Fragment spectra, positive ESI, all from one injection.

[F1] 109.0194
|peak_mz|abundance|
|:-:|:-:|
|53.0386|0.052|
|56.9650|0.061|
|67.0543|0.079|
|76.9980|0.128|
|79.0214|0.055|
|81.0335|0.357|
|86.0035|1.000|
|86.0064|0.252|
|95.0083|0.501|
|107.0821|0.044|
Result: No confident formula. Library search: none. tR 1.0 min.

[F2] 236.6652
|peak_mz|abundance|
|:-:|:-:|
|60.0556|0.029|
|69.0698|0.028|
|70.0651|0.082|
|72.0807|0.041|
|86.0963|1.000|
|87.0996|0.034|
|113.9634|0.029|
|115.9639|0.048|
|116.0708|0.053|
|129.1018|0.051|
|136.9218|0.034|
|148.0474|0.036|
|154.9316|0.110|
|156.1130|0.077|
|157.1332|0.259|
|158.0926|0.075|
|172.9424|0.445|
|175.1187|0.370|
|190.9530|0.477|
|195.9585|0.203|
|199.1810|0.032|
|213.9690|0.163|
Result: No confident formula. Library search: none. tR 2.9 min.

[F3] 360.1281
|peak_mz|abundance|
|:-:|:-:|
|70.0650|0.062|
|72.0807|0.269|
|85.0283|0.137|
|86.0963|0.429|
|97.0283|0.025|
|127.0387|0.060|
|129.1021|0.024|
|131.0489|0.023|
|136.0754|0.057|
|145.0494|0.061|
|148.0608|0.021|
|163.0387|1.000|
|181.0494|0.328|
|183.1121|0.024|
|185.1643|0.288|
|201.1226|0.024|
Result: Formula candidates: C15H22NO9+ (77% of fragment height). Assuming C15H22NO9+: peaks explained: 181.0494 C9H9O4+, 163.0387 C9H7O3+, 145.0494 C6H9O4+, 127.0387 C6H7O3+, 85.0283 C4H5O2+. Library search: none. tR 3.7 min.

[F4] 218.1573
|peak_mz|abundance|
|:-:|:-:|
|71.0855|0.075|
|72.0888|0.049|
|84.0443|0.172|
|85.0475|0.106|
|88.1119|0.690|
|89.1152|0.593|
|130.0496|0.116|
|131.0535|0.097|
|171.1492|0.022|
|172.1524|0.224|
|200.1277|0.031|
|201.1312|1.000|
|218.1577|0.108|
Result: Composition C10H21N2O3+; not identified further. What was isolated is the M+1 isotope of that ion. tR 3.7 min.

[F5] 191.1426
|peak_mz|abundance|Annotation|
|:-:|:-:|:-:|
|55.0543|0.069|C4H7+|
|57.0699|0.126|C4H9+|
|59.0493|0.882|C3H7O+|
|67.0542|0.098|C5H7+|
|69.0333|0.233|C4H5O+|
|81.0698|0.295|C6H9+|
|83.0490|0.238|C5H7O+|
|105.0699|0.131|C8H9+|
|105.9627|0.445||
|107.0488|0.092|C7H7O+|
|107.0854|0.515|C8H11+|
|108.9039|0.134||
|109.1008|0.120|C8H13+|
|113.9636|0.115||
|116.9660|0.335||
|121.1012|0.136|C9H13+|
|131.0853|0.094|C10H11+|
|133.1009|0.921|C10H13+|
|135.0803|0.117|C9H11O+|
|137.0962|0.218|C9H13O+|
|138.8730|0.060||
|139.9818|0.467||
|141.9694|0.093||
|149.1324|0.126|C11H17+|
|149.9302|0.130||
|167.9765|0.947||
|173.1324|0.110|C13H17+|
|191.1427|1.000|C13H19O+ precursor|
Result: Composition C13H19O+; not identified further. Confidence 0.92. tR 5.8 min.
Possible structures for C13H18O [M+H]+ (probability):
- 4-(2,6,6-trimethylcyclohex-2-en-1-ylidene)but-3-en-2-one, CC(=O)C=C=C1C(C)=CCCC1(C)C (0.11)
- 4-(6,6-dimethyl-2-bicyclo[3.1.1]hept-2-enyl)but-3-en-2-one, CC(=O)C=CC1=CCC2CC1C2(C)C (0.07)
- something else (0.82)

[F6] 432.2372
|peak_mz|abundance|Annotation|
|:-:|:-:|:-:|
|69.0335|0.026||
|71.0490|0.024||
|85.0646|0.038||
|87.0437|0.028||
|89.0596|0.021||
|95.0491|0.044|C6H7O+|
|105.0697|0.144|C8H9+|
|113.0595|0.233|C6H9O2+|
|119.0490|1.000|C8H7O+|
|121.0649|0.037||
|131.0701|0.108|C6H11O3+|
|137.0597|0.039||
|249.1114|0.069|C14H17O4+|
|267.1213|0.034||
|331.1298|0.080||
Result: C24H34NO6+; most likely C24H30O6 as [M+NH4]+. No structure assigned. Confidence 0.77. tR 9.9 min.

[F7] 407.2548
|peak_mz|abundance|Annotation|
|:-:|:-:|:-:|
|57.0700|0.038||
|71.0855|0.038||
|85.1010|0.029||
|89.0597|0.102|C4H9O2+|
|95.0854|0.038||
|112.9996|0.384|CH6O4P+|
|133.0853|0.044|C6H13O3+|
|169.0258|1.000|C4H10O5P+|
Result: C20H40O6P+; most likely C20H39O6P as [M+H]+. No structure assigned. Confidence 0.80. tR 10.5 min.
Possible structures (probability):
- CCCCCCCCCCCCCCCC(=O)OCC1COP(=O)(OC)O1 as [M+H]+ (in silico) (0.16)
- CCCCCCCCCCCCCCCC(=O)OCC(O)COP(=O)(O)OC as [M+H-H2O]+ (0.09)
- something else (0.75)

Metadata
Organism: Nicotiana benthamiana
Instrument: Q Exactive
Preparation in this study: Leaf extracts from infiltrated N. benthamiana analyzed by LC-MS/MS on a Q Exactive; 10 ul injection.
This injection: material: leaf; genotype: empty vector; treatment: no labeled substrate
Dataset: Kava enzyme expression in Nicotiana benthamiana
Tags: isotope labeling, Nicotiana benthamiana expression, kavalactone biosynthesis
